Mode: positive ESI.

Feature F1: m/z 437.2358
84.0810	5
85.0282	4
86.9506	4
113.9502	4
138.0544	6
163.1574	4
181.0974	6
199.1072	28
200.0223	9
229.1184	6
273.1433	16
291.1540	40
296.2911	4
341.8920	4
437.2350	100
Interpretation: Small ions: 85.0282 C4H5O2+, 84.0810 C5H10N+. Retention 0.2 min.

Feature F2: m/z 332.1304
95.0102	2	C3H4NaO2+
97.0258	2	C3H6NaO2+
109.0761	2
112.0368	3	C3H7NNaO2+
124.0368	5	C4H7NNaO2+
127.0364	31	C4H8NaO3+
154.0475	3	C5H9NNaO3+
168.0630	2	C6H11NNaO3+
169.0472	2	C6H10NaO4+
171.0626	4	C6H12NaO4+
183.1128	2
184.0592	2
185.0658	2	C5H13O7+
186.0736	38	C6H13NNaO4+
210.0739	3	C8H13NNaO4+
212.0756	2	C6H14NO7+
228.0842	30	C8H15NNaO5+
258.0946	13	C9H17NNaO6+ (C3H6O2 lost)
296.1088	4
314.0832	4
314.1197	2	C12H21NNaO7+ (H2O lost)
332.1313	100	precursor
Interpretation: Best ion formula, uncertain: C12H23NNaO8+. This ion alone may not settle the call. (p = 0.53). Retention 0.3 min.

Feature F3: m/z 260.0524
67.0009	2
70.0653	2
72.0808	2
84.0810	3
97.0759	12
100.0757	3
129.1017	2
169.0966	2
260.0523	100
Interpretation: Best ion formula, uncertain: C8H15KNO6+. This ion alone may not settle the call. Retention 0.3 min.

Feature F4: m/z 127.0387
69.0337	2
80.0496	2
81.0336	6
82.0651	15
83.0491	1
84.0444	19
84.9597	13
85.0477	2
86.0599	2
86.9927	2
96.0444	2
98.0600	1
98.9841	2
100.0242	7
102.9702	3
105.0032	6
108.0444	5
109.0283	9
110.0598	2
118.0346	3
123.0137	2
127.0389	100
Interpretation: Ion formula C6H7O3+; adduct and structure open. Retention 0.2 min.

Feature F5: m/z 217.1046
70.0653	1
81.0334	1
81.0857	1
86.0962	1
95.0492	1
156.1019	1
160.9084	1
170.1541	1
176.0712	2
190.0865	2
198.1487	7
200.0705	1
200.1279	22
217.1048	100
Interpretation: Likely inorganic or metal-containing ion. A better scan would help confirm this. (p = 0.78). Retention 0.2 min.

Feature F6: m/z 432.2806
89.0596	100	C4H9O2+ (*CCOCCO)
126.0746	3
133.0857	64
134.0881	2
177.1115	15	C8H17O4+ (*CCOCCOCCOCCO)
204.9380	3
385.2650	2
391.8245	5
414.8645	10
415.2542	13	C18H39O10+ (NH3 lost)
Interpretation: [M+NH4]+ of C18H38O10, probably Nonaethylene glycol, OCCOCCOCCOCCOCCOCCOCCOCCOCCO. (p = 0.86). Retention 0.2 min.
Ranked candidates for C18H38O10 [M+NH4]+: Nonaethylene glycol, OCCOCCOCCOCCOCCOCCOCCOCCOCCO 0.86; not listed 0.14

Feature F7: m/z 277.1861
60.0560	15
70.0653	37	C4H8N+
72.0809	24	C4H10N+
84.0807	14	C5H10N+
97.0759	8	C5H9N2+
112.0868	19	C5H10N3+
114.0912	13	C6H12NO+
114.1024	90	C5H12N3+
131.1290	42	C5H15N4+
143.1290	14	C6H15N4+
144.1018	9	C7H14NO2+
146.0919	3
164.1069	7	C10H14NO+
173.1395	59	C7H17N4O+
182.1173	6	C10H16NO2+ (CH9N3O2 lost)
200.1278	35	C10H18NO3+ (CH7N3O lost)
204.0183	3
218.1386	14	C10H20NO4+ (CH5N3 lost)
241.1656	51	C11H21N4O2+ (2 H2O lost)
242.1695	3
259.1759	9	C11H23N4O3+ (H2O lost)
277.1863	100	precursor
Interpretation: C11H25N4O4+; most likely C11H24N4O4 as [M+H]+. No structure assigned. (p = 0.89). Retention 0.3 min.

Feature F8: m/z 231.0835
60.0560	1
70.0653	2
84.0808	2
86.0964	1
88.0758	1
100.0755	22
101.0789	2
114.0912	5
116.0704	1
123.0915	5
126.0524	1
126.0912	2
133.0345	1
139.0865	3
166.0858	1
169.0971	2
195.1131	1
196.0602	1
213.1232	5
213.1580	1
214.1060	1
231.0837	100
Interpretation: Best ion formula, uncertain: C8H16NaO6+. This ion alone may not settle the call. Retention 0.3 min.

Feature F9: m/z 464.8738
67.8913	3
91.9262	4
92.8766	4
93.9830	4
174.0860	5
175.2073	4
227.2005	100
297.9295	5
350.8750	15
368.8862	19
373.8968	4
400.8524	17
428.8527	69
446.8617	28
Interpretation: Likely inorganic or metal-containing ion. (p = 0.80). Retention 0.2 min.

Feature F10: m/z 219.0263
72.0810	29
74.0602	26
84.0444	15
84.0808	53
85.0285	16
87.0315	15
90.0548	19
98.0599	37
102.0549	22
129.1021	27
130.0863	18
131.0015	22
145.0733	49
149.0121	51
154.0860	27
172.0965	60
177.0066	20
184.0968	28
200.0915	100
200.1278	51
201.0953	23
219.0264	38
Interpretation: Small ions: 102.0549 C4H8NO2+, 90.0548 C3H8NO2+, 85.0285 C4H5O2+, 84.0444 C4H6NO+, 74.0602 C3H8NO+. Retention 0.3 min.

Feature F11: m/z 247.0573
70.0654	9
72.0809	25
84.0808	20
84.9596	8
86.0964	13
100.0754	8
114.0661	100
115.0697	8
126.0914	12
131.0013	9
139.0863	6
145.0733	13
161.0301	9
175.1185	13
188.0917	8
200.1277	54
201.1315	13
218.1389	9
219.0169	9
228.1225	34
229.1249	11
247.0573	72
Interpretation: Small ions: 86.0964 C5H12N+, 84.0808 C5H10N+, 72.0809 C4H10N+. Retention 0.3 min.

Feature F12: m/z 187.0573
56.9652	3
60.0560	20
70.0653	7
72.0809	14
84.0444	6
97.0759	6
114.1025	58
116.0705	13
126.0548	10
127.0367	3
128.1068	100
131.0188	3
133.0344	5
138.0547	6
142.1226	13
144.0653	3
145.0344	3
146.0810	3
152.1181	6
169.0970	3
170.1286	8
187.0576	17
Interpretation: Best ion formula, uncertain: C6H12NaO5+. A better scan would help confirm this. Much of the strong signal is not assigned to this ion. Retention 0.3 min.

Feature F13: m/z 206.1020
60.0448	27	C2H6NO+
60.0811	21	C3H10N+
74.0602	39	C3H8NO+
84.0443	33	C4H6NO+
84.0807	31	C5H10N+
85.0283	45	C4H5O2+
86.0316	18
86.0601	24	C4H8NO+
97.0283	17	C5H5O2+
100.0756	26	C5H10NO+
126.0545	24	C6H8NO2+ (C2H8O3 lost)
127.0582	23
128.0702	36	C6H10NO2+ (C2H6O3 lost)
138.0551	37	C7H8NO2+ (CH8O3 lost)
139.0583	100
140.0703	26	C7H10NO2+ (CH6O3 lost)
145.0686	20
146.0811	33	C6H12NO3+ (C2H4O2 lost)
158.0809	24	C7H12NO3+ (CH4O2 lost)
170.0811	29	C8H12NO3+ (2 H2O lost)
188.0913	64	C8H14NO4+ (H2O lost)
206.1020	54	precursor
Interpretation: Ion formula C8H16NO5+; adduct and structure open. (p = 1.00). Retention 0.3 min.

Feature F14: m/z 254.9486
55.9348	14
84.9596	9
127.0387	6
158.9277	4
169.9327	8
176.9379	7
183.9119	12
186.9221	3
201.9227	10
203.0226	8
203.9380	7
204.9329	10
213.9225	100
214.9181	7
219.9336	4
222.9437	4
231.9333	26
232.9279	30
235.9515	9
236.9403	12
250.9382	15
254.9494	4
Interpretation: Likely inorganic or metal-containing ion. (p = 0.80). Retention 0.2 min.

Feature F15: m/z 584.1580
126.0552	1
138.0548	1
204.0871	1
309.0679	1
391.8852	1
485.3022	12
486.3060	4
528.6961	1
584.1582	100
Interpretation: Best ion formula, uncertain: C20H35KNO16+. A better scan would help confirm this. Retention 0.3 min.

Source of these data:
Organism: Homo sapiens
Instrument: Q Exactive
Study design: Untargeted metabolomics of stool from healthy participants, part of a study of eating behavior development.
Extract: ethanol-water (9:1)
Method: C18 RP-UHPLC, Q Exactive, positive mode
Clinical group: healthy
Material: stool
Data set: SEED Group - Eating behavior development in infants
Tags: Metabolomics
